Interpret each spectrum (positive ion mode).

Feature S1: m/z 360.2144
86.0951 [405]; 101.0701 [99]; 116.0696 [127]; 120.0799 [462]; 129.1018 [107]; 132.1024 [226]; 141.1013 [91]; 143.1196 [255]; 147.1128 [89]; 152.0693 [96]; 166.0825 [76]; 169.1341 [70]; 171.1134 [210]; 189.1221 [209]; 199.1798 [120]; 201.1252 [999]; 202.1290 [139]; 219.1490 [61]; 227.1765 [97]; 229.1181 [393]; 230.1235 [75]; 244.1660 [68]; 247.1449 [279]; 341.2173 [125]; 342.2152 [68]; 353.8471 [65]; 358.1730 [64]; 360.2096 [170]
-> Best ion formula, uncertain: C16H30N3O6+. A better scan would help confirm this. Retention 2.8 min.

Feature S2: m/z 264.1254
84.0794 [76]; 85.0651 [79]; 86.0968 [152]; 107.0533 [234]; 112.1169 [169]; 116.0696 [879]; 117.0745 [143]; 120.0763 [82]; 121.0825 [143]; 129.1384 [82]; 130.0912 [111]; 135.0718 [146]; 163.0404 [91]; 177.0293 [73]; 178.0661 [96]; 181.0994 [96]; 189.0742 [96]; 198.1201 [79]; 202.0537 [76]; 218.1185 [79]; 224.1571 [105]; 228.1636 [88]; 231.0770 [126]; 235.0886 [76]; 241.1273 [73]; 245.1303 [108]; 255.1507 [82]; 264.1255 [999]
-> By mass alone: 116.0696 C5H10NO2+, 86.0968 C5H12N+, 85.0651 C5H9O+. Often a marker: 86.0968 (leucine or isoleucine immonium); isomers are possible. Tentative formulas, best first: C14H18NO4+ (22% of fragment height). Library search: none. Retention 2.8 min.

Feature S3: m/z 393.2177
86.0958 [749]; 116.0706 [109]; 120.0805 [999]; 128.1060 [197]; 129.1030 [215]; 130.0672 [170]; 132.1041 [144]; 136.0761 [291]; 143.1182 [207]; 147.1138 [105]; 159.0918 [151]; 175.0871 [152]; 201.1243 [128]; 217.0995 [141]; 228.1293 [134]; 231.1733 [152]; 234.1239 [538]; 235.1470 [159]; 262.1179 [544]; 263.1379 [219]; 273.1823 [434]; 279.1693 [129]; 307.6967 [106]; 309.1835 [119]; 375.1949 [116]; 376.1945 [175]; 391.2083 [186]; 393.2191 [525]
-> By mass alone: 159.0918 C10H11N2+, 143.1182 C7H15N2O+, 136.0761 C8H10NO+, 129.1030 C6H13N2O+, 120.0805 C8H10N+, 116.0706 C5H10NO2+, 86.0958 C5H12N+. Often a marker: 159.0918 (tryptophan immonium), 136.0761 (tyrosine immonium), 120.0805 (phenylalanine immonium); isomers are possible. Tentative formulas, best first: C16H33N4O5S+ (77% of fragment height). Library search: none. Retention 2.7 min.

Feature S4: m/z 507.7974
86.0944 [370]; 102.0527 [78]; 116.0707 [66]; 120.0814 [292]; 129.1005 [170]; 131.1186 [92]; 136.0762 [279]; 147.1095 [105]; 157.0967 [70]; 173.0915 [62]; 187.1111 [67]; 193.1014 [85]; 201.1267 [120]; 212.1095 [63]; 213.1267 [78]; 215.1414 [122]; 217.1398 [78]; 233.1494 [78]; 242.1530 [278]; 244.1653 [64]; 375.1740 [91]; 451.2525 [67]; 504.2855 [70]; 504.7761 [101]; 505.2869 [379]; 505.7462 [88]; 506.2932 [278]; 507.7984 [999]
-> By mass alone: 173.0915 C7H13N2O3+, 136.0762 C8H10NO+, 131.1186 C6H15N2O+, 120.0814 C8H10N+, 116.0707 C5H10NO2+. Often a marker: 136.0762 (tyrosine immonium), 120.0814 (phenylalanine immonium); isomers are possible. Formula: undetermined. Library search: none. Retention 2.8 min.

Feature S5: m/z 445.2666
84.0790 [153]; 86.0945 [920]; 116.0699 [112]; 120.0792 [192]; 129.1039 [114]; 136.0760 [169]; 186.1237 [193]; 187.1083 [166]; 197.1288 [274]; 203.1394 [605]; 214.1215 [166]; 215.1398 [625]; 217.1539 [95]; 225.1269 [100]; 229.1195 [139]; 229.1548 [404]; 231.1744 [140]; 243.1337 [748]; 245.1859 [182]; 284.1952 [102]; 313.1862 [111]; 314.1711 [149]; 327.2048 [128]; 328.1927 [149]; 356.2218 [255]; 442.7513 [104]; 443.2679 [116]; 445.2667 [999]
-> C20H37N4O7+; most likely C20H36N4O7 as [M+H]+. No structure assigned. (p = 0.94). Retention 2.6 min.
Assigned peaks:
- 116.0699 C5H10NO2+
- 136.0760 C8H10NO+
- 186.1237 C8H16N3O2+
- 187.1083 C8H15N2O3+
- 197.1288 C10H17N2O2+
- 203.1394 C9H19N2O3+
- 215.1398 C10H19N2O3+
- 217.1539 C10H21N2O3+
- 225.1269 C16H17O+
- 229.1195 C10H17N2O4+
- 229.1548 C11H21N2O3+
- 231.1744 C16H23O+
- 243.1337 C11H19N2O4+
- 245.1859 C12H25N2O3+
- 284.1952 C14H26N3O3+
- 313.1862 C14H25N4O4+
- 314.1711 C14H24N3O5+
- 327.2048 C17H29NO5+•
- 356.2218 C20H28N4O2+•
- 445.2667 C20H37N4O7+ (precursor)

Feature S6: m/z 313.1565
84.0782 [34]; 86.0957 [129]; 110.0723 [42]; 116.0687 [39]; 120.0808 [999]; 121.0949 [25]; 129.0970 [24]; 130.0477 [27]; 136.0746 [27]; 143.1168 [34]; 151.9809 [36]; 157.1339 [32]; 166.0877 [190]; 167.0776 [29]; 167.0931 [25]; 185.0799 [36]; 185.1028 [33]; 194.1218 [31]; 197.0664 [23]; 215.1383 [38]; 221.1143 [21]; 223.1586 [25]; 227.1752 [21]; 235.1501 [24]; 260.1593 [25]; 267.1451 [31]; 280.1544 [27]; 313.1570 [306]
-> Tentatively Phe-Phe, NC(Cc1ccccc1)C(=O)NC(Cc1ccccc1)C(=O)O or a related isomer (C18H20N2O3, [M+H]+). A better scan would help confirm this. (p = 0.54). Retention 2.8 min.
Assigned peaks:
- 86.0957 C5H12N+
- 120.0808 C8H10N+
- 313.1570 C18H21N2O3+ (precursor)
Ranked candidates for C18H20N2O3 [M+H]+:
- Phe-Phe, NC(Cc1ccccc1)C(=O)NC(Cc1ccccc1)C(=O)O: 0.54
- other: 0.46

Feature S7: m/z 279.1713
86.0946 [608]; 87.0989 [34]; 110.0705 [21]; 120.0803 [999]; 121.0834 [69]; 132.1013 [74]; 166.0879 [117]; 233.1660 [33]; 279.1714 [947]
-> C15H23N2O3+; most likely C15H22N2O3 as [M+H]+. No structure assigned. A better scan would help confirm this. (p = 0.87). Retention 2.7 min.
Assigned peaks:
- 120.0803 C8H10N+
- 132.1013 C6H14NO2+
- 279.1714 C15H23N2O3+ (precursor)
Ranked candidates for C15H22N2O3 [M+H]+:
- H-Leu-Phe-OH, CC(C)CC(N)C(=O)NC(Cc1ccccc1)C(=O)O: 0.18
- other: 0.82

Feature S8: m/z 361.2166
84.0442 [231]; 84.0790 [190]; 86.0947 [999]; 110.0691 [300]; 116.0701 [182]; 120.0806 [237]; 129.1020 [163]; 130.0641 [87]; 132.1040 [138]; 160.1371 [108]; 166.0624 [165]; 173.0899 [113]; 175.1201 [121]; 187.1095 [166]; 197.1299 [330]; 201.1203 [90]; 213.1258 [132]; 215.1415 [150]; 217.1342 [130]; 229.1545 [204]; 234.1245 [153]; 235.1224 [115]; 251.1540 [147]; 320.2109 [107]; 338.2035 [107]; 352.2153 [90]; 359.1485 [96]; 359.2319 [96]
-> Best ion formula, uncertain: C16H30N3O6+. What was isolated is the M+1 isotope of that ion. Retention 2.9 min.

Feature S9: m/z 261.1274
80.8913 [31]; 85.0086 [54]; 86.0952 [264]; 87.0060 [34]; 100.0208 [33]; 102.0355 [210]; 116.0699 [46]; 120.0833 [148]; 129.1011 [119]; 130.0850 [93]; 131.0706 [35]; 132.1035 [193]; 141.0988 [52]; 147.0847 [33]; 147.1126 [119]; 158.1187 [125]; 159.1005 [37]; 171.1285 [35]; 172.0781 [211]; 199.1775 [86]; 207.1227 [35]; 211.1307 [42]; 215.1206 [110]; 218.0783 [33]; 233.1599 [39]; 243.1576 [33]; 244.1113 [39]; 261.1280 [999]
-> Best ion formula, uncertain: C11H21N2O3S+. Retention 2.6 min.

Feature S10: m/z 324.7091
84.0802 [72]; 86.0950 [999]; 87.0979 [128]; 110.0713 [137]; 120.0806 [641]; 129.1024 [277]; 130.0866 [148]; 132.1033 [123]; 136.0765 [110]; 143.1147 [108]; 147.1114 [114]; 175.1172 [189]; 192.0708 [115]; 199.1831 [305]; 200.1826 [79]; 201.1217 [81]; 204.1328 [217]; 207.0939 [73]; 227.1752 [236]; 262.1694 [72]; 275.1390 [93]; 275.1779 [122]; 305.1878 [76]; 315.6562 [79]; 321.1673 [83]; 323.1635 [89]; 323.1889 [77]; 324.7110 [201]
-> By mass alone: 120.0806 C8H10N+, 84.0802 C5H10N+. Often a marker: 120.0806 (phenylalanine immonium); isomers are possible. Formula: undetermined. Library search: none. Retention 2.6 min.

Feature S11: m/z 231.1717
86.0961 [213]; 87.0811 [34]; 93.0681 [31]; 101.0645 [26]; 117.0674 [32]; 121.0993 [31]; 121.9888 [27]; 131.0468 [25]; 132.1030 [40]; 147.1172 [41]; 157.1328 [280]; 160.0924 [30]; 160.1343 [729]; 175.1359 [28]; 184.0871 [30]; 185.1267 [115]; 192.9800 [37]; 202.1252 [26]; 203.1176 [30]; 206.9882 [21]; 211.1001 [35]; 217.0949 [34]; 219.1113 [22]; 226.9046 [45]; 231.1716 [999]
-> The ion is C11H23N2O3+. A better scan would help confirm this. Retention 2.7 min.

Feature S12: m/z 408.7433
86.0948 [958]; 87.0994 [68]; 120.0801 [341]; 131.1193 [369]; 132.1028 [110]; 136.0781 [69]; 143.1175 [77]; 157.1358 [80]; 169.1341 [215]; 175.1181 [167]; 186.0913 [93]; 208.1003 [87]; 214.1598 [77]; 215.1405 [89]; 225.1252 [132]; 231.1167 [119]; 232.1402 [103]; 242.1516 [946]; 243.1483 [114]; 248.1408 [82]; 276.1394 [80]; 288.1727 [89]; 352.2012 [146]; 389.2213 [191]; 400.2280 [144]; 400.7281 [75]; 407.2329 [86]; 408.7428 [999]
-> By mass alone: 169.1341 C9H17N2O+, 132.1028 C6H14NO2+, 120.0801 C8H10N+. Often a marker: 120.0801 (phenylalanine immonium); isomers are possible. Formula: undetermined. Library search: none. Retention 2.8 min.

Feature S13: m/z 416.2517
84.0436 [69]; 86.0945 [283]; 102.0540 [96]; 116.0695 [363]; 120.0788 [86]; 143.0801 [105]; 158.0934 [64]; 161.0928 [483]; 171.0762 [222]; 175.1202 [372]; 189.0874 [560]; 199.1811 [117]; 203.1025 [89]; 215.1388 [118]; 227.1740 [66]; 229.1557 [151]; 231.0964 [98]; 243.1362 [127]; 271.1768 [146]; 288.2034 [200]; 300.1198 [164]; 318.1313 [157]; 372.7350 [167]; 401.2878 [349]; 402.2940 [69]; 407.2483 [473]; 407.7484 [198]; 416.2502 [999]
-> By mass alone: 171.0762 C7H11N2O3+, 102.0540 C4H8NO2+, 84.0436 C4H6NO+. Formula: undetermined. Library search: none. Retention 2.7 min.

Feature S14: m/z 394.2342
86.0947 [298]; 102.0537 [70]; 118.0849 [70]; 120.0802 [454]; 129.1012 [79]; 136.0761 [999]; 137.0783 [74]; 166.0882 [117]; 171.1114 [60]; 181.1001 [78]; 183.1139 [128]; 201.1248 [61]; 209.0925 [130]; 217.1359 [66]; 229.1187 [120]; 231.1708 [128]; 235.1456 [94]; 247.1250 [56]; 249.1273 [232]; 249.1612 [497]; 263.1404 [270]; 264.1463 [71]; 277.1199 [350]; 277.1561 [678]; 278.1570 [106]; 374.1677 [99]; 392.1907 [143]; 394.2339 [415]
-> Tentatively Tyr-Val-Ile, CCC(C)C(NC(=O)C(NC(=O)C(N)Cc1ccc(O)cc1)C(C)C)C(=O)O or a related isomer (C20H31N3O5, [M+H]+). (p = 0.50). Retention 2.6 min.
Assigned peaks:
- 120.0802 C8H10N+
- 129.1012 C6H13N2O+
- 136.0761 C8H10NO+
- 181.1001 C14H13+
- 183.1139 C9H15N2O2+
- 209.0925 C10H13N2O3+
- 229.1187 C10H17N2O4+
- 231.1708 C11H23N2O3+
- 249.1273 C18H17O+
- 249.1612 C14H21N2O2+
- 263.1404 C14H19N2O3+
- 277.1199 C14H17N2O4+
- 277.1561 C15H21N2O3+
- 394.2339 C20H32N3O5+ (precursor)

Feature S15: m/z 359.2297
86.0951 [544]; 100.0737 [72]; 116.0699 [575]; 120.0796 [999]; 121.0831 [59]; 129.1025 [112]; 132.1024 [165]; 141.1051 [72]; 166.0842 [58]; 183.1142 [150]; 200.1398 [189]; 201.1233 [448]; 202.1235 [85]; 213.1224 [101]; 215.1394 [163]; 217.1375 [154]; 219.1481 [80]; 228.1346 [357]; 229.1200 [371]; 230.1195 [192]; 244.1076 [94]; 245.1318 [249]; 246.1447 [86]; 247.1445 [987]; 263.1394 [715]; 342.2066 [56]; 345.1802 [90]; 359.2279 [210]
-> Best ion formula, uncertain: C16H31N4O5+. (p = 0.59). Retention 2.6 min.
Assigned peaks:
- 116.0699 C5H10NO2+
- 129.1025 C6H13N2O+
- 132.1024 C6H14NO2+
- 200.1398 C9H18N3O2+
- 201.1233 C9H17N2O3+
- 202.1235 C13H16NO+
- 213.1224 C10H17N2O3+
- 215.1394 C10H19N2O3+
- 219.1481 C13H19N2O+
- 228.1346 C10H18N3O3+
- 229.1200 C13H15N3O+•
- 246.1447 C10H20N3O4+
- 247.1445 C14H19N2O2+
- 263.1394 C14H19N2O3+

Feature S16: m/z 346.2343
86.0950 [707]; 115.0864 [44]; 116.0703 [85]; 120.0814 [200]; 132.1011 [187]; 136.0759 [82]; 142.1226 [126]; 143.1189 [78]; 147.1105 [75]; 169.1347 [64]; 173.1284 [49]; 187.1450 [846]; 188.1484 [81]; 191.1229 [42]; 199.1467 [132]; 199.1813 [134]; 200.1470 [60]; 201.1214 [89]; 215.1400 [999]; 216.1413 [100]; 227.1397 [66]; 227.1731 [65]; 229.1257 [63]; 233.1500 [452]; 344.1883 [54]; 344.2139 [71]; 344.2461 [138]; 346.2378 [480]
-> Tentatively Ile-Thr-Leu, CCC(C)C(N)C(=O)NC(C(=O)NC(CC(C)C)C(=O)O)C(C)O or a related isomer (C16H31N3O5, [M+H]+). (p = 0.50). Retention 2.6 min.
Assigned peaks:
- 115.0864 C5H11N2O+
- 116.0703 C5H10NO2+
- 120.0814 C8H10N+
- 132.1011 C6H14NO2+
- 136.0759 C8H10NO+
- 142.1226 C8H16NO+
- 173.1284 C8H17N2O2+
- 187.1450 C9H19N2O2+
- 199.1813 C11H23N2O+
- 215.1400 C10H19N2O3+
- 227.1397 C11H19N2O3+
- 233.1500 C10H21N2O4+

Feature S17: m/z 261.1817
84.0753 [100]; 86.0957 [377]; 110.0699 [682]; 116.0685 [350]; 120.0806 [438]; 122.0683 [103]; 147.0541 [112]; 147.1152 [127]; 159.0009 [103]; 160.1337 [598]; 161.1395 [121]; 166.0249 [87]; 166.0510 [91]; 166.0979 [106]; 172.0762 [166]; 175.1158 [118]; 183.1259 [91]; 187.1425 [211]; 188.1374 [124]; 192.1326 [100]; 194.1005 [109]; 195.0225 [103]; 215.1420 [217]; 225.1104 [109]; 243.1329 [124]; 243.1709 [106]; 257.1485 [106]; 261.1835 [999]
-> Precursor loses H2O to 243.1709. By mass alone: 160.1337 C8H18NO2+, 86.0957 C5H12N+. Often a marker: 86.0957 (leucine or isoleucine immonium); isomers are possible. Formula: undetermined. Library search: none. Retention 2.8 min.

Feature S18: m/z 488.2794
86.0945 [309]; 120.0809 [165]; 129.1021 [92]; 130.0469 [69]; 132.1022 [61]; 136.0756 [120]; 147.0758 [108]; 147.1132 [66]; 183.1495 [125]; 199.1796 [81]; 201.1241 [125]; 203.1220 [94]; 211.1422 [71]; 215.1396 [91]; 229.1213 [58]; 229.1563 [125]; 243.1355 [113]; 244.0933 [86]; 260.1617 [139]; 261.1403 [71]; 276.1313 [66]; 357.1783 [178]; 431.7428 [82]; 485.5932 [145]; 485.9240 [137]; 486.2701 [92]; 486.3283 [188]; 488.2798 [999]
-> By mass alone: 147.0758 C5H11N2O3+, 132.1022 C6H14NO2+, 120.0809 C8H10N+. Often a marker: 120.0809 (phenylalanine immonium); isomers are possible. Formula: undetermined. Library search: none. Retention 2.8 min.

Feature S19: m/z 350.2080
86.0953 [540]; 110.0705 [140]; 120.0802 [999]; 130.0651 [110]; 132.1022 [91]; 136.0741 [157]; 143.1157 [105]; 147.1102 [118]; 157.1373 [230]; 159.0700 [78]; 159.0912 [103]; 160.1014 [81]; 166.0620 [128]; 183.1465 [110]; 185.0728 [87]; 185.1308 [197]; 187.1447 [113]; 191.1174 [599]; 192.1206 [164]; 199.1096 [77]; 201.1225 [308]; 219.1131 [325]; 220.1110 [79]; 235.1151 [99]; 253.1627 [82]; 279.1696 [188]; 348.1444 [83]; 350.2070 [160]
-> Tentatively Phe-Ala-Leu, CC(C)CC(NC(=O)C(C)NC(=O)C(N)Cc1ccccc1)C(=O)O or a related isomer (C18H27N3O4, [M+H]+). (p = 0.58). Retention 2.8 min.
Assigned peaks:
- 110.0705 C5H8N3+
- 120.0802 C8H10N+
- 130.0651 C9H8N+
- 132.1022 C6H14NO2+
- 159.0912 C10H11N2+
- 166.0620 C7H8N3O2+
- 187.1447 C9H19N2O2+
- 191.1174 C11H15N2O+
- 201.1225 C9H17N2O3+
- 219.1131 C12H15N2O2+
- 220.1110 C16H14N+
- 279.1696 C15H23N2O3+
- 350.2070 C18H28N3O4+ (precursor)
Ranked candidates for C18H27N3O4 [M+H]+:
- Ala-Phe-Leu, CC(C)CC(NC(=O)C(Cc1ccccc1)NC(=O)C(C)N)C(=O)O: 0.14
- Ala-Phe-Ile, CCC(C)C(NC(=O)C(Cc1ccccc1)NC(=O)C(C)N)C(=O)O: 0.11
- Phe-Ala-Ile, CCC(C)C(NC(=O)C(C)NC(=O)C(N)Cc1ccccc1)C(=O)O: 0.10
- Leu-Ala-Phe, CC(C)CC(N)C(=O)NC(C)C(=O)NC(Cc1ccccc1)C(=O)O: 0.05
- Phe-Ala-Leu, CC(C)CC(NC(=O)C(C)NC(=O)C(N)Cc1ccccc1)C(=O)O: 0.05
- other: 0.55

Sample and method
Source: Mus musculus
Acquired on: maXis
Preparation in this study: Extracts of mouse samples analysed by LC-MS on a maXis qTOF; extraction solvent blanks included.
Data set: Steatohepatitis progresses to cancer via immunosuppression of HCC
